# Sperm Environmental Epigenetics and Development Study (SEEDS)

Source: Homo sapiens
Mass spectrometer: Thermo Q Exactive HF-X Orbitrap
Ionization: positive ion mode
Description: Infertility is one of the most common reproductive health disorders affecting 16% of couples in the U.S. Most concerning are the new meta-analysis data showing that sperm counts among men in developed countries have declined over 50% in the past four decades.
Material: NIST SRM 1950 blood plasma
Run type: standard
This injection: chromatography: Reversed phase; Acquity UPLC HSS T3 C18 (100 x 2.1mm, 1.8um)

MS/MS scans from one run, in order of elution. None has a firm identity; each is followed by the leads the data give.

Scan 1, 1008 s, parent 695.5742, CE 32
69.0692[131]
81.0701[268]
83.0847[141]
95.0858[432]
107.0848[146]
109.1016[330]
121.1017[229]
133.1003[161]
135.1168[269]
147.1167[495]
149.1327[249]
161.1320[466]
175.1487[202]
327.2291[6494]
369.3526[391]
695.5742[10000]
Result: Likely the lipid CE 20:4 (C47H76O2, [M+Na]+). Confidence 0.79.
Annotated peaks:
695.5742: precursor
369.3526: C27H45+
327.2291: C20H32NaO2+
161.1320: C12H17+
147.1167: C11H15+
135.1168: C10H15+
109.1016: C8H13+
95.0858: C7H11+
81.0701: C6H9+

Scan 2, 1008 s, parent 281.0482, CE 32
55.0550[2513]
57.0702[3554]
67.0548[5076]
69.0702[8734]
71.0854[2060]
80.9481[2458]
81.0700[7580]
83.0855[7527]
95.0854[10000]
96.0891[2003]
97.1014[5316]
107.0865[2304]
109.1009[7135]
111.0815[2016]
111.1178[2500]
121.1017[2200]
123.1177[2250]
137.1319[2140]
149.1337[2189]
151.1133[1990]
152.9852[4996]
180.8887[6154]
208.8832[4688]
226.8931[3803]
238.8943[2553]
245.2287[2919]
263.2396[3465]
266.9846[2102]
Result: Likely inorganic or metal-containing ion. A better scan would help confirm this. Confidence 0.78.

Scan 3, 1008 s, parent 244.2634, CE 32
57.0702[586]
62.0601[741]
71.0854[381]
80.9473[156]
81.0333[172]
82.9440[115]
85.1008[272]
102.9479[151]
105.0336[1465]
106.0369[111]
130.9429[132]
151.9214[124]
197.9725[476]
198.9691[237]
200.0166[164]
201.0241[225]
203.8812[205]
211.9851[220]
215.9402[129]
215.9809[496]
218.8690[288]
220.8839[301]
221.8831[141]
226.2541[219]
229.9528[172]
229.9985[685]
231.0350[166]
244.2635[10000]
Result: Likely formula C15H33NO ([M+H]+, ion C15H34NO+).

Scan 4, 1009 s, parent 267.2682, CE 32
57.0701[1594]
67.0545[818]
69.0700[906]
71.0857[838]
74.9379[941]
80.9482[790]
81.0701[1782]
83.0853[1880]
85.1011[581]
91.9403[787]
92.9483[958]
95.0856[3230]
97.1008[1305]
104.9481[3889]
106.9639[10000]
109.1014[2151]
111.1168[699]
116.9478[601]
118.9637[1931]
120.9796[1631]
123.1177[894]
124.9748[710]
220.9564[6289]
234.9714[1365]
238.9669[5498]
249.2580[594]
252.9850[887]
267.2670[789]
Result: Tentative composition C18H35O+. Much of the strong signal is not assigned to this ion. The spectrum may be mixed.

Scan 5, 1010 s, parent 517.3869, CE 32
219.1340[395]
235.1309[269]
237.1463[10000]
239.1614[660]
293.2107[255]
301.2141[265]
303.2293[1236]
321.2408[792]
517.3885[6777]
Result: Candidate ion formulas, none certain: C30H54NaO5+ 0.32. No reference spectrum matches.

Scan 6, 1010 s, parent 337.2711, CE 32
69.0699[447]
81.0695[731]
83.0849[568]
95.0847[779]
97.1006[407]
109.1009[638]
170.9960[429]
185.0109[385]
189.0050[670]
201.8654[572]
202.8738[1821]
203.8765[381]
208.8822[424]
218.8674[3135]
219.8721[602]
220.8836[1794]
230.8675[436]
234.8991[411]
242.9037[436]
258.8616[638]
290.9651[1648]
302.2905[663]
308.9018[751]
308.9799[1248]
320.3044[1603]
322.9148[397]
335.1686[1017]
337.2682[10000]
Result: By mass alone: 109.1009 C8H13+, 81.0695 C6H9+, 69.0699 C5H9+. No formula scored well. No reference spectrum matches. The spectrum may be mixed.

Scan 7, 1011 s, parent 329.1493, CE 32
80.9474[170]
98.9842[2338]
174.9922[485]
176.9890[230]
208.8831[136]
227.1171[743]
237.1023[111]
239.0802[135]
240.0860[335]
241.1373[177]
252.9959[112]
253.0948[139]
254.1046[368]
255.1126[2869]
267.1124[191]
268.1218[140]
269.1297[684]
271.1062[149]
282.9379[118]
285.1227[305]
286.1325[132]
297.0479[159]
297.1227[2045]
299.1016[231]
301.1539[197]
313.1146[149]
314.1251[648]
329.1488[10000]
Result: Likely metal adduct ion. Confidence 0.52.

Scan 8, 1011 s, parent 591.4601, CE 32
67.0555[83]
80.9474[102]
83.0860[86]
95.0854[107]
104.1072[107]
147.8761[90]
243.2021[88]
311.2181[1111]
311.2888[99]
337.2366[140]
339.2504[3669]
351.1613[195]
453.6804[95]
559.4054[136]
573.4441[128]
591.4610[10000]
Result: Tentative composition C34H64NaO6+. Confidence 0.61.
Annotated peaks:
591.4610: precursor
339.2504: C18H36NaO4+

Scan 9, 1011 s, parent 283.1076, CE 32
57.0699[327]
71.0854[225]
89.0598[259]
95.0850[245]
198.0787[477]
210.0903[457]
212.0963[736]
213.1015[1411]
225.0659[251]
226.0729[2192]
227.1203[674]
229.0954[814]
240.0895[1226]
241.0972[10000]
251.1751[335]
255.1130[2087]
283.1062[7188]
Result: Mass differences fit C2H2O to 241.0972. No formula scored well. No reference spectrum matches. The spectrum may be mixed.

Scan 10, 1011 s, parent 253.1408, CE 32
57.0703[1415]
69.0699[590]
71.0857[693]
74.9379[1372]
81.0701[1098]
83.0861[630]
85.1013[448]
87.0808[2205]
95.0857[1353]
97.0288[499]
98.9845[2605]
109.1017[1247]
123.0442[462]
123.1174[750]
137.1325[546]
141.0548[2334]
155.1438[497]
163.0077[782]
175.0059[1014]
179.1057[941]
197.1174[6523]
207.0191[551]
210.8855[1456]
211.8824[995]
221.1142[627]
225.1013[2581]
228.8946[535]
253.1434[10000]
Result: By mass alone: 155.1438 C10H19O+, 137.1325 C10H17+, 123.1174 C9H15+, 109.1017 C8H13+, 95.0857 C7H11+, 87.0808 C5H11O+, 85.1013 C6H13+, 83.0861 C6H11+, 81.0701 C6H9+, 71.0857 C5H11+, 69.0699 C5H9+, 57.0703 C4H9+. No formula scored well. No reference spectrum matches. The spectrum may be mixed.

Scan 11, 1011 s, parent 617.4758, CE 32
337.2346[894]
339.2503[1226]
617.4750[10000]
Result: Tentative composition C36H66NaO6+. Confidence 0.60.
Annotated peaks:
617.4750: precursor
339.2503: C18H36NaO4+
337.2346: C18H34NaO4+

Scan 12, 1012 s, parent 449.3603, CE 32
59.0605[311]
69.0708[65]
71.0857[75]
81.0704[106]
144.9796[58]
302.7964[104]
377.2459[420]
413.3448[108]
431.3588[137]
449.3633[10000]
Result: Tentative composition C26H50NaO4+. The call may need more than this one scan.

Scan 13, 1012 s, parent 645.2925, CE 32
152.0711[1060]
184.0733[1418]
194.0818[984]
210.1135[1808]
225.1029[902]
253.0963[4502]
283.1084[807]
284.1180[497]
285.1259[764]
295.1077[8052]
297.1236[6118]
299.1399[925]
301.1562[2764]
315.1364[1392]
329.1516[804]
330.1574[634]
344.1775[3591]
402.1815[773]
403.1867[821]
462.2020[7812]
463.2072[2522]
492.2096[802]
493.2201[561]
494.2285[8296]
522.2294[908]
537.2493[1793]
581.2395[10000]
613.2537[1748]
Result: Likely formula C35H40N4O8 ([M+H]+, ion C35H41N4O8+). Confidence 0.73.
Annotated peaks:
581.2395: C33H33N4O6+ (C2H8O2 lost)
522.2294: C33H32NO5+
494.2285: C27H32N3O6+
462.2020: C26H28N3O5+
403.1867: C21H27N2O6+
402.1815: C24H24N3O3+
344.1775: C24H24O2+•
315.1364: C20H17N3O+•
299.1399: C17H19N2O3+
297.1236: C17H17N2O3+
295.1077: C17H15N2O3+
284.1180: C19H14N3+
283.1084: C16H15N2O3+
225.1029: C14H13N2O+
210.1135: C11H16NO3+
194.0818: C10H12NO3+
184.0733: C9H12O4+•
152.0711: C8H10NO2+
Structure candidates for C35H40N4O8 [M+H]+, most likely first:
18% C=CC1=C(C)C(=C(OC)c2[nH]c(C(OC)c3[nH]c(C=C4NC(=O)C(C)=C4C=C)c(C)c3CCC(=O)O)c(CCC(=O)O)c2C)NC1=O
82% none of these

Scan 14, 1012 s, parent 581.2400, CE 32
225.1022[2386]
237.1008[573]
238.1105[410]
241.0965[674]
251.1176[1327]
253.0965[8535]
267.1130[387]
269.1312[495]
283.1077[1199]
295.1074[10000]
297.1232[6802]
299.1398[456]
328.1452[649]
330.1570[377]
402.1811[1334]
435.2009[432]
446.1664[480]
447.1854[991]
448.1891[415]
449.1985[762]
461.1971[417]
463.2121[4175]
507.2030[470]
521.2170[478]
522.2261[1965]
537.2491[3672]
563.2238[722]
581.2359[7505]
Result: Mass differences fit CO2 to 537.2491. Candidate ion formulas, none certain: C33H33N4O6+ 0.12. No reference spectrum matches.

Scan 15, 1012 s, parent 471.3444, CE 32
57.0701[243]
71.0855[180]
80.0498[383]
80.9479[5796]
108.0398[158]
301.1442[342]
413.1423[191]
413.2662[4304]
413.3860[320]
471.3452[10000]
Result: Tentative composition C28H48NaO4+. A better scan would help confirm this.

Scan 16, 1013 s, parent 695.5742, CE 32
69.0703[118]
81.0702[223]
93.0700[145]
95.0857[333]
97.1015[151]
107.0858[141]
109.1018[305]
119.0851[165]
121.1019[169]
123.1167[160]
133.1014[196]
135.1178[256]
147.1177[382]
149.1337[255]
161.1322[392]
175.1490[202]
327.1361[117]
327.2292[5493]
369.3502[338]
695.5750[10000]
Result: Likely the lipid CE 20:4 (C47H76O2, [M+Na]+). Confidence 0.78.
Annotated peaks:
695.5750: precursor
327.2292: C20H32NaO2+
161.1322: C12H17+
147.1177: C11H15+
135.1178: C10H15+
109.1018: C8H13+
95.0857: C7H11+
81.0702: C6H9+

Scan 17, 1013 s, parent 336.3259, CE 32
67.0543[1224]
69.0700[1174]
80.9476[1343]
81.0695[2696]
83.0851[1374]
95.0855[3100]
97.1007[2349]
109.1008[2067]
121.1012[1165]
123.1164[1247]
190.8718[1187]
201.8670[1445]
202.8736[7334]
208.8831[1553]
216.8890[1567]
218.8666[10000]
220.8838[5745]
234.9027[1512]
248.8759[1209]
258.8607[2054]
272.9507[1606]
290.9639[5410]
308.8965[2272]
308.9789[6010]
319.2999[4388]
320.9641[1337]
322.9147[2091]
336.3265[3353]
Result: The ion is C22H42NO+. A better scan would help confirm this. The spectrum may be mixed.

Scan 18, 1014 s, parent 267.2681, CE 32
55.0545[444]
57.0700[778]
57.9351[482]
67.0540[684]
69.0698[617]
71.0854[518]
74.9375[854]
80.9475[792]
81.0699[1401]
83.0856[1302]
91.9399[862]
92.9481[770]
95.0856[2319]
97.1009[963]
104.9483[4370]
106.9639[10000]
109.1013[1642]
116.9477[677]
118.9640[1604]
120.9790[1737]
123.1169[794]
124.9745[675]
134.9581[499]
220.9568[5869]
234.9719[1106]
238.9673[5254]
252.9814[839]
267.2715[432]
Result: Tentative composition C18H35O+. Much of the strong signal is not assigned to this ion. The spectrum may be mixed.

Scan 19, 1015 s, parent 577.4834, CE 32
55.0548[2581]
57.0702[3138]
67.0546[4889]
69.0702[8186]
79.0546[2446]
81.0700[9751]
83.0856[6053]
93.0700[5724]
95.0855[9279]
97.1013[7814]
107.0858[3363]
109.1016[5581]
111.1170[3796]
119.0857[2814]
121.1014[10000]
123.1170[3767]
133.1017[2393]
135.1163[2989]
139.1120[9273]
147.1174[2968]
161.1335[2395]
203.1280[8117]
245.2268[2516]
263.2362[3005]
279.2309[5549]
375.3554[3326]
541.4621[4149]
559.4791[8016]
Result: A weak lead: FA 36:3;O4, C36H66O6, [M+H-H2O]+. Confidence 0.66.
Annotated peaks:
541.4621: C36H61O3+ (2 H2O lost)
263.2362: C18H31O+
245.2268: C18H29+
203.1280: C10H19O4+
161.1335: C12H17+
147.1174: C11H15+
139.1120: C9H15O+
135.1163: C10H15+
133.1017: C10H13+
123.1170: C9H15+
121.1014: C9H13+
119.0857: C9H11+
111.1170: C8H15+
109.1016: C8H13+
107.0858: C8H11+
97.1013: C7H13+
95.0855: C7H11+
93.0700: C7H9+
83.0856: C6H11+
81.0700: C6H9+
79.0546: C6H7+
69.0702: C5H9+
67.0546: C5H7+
57.0702: C4H9+
55.0548: C4H7+
